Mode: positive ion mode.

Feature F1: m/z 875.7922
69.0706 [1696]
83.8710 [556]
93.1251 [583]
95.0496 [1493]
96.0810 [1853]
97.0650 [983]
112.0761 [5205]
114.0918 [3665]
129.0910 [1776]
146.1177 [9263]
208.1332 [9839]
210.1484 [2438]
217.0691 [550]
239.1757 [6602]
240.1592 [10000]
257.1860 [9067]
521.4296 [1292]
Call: Small ions: 146.1177 C7H16NO2+, 129.0910 C7H13O2+, 114.0918 C6H12NO+, 112.0761 C6H10NO+, 97.0650 C6H9O+, 96.0810 C6H10N+, 95.0496 C6H7O+. RT 12.5 min.

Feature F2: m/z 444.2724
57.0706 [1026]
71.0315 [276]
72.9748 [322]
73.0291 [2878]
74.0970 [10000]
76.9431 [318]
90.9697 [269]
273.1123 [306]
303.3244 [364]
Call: Best ion formula, uncertain: C24H39NNaO5+. Another ion of the same compound would help confirm this. RT 8.8 min.
Annotated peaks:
- 57.0706 = C4H9+
- 73.0291 = C3H5O2+
- 74.0970 = C4H12N+

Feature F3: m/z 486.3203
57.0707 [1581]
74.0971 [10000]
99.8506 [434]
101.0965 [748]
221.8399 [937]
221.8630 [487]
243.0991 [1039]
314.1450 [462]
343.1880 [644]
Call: Small ions: 101.0965 C6H13O+, 74.0971 C4H12N+. RT 8.8 min.

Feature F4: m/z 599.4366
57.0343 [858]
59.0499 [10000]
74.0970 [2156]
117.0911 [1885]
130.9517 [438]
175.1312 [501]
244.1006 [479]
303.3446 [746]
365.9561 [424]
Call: Likely PPG (10), CC(O)COC(C)COC(C)COC(C)COC(C)COC(C)COC(C)COC(C)COC(C)COC(C)CO or a close isomer (C30H62O11, [M+H]+). Likely class: Organooxygen compounds. RT 8.3 min.
Structure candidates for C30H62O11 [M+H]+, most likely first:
- PPG (10), CC(O)COC(C)COC(C)COC(C)COC(C)COC(C)COC(C)COC(C)COC(C)COC(C)CO (45%)
- CC(O)COC(C)COC(C)COC(C)COC(C)COCC(C)OCC(C)OCC(C)OCC(C)OCC(C)O (11%)
- none of these (44%)
Annotated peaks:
- 57.0343 = C3H5O+
- 59.0499 = C3H7O+
- 117.0911 = C6H13O2+

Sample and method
Source given for the study: environmental samples
Instrument: Q Exactive
Method: LC-MS/MS positive mode, Q Exactive
Material: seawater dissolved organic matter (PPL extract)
Setting: CTD cast seawater
Title: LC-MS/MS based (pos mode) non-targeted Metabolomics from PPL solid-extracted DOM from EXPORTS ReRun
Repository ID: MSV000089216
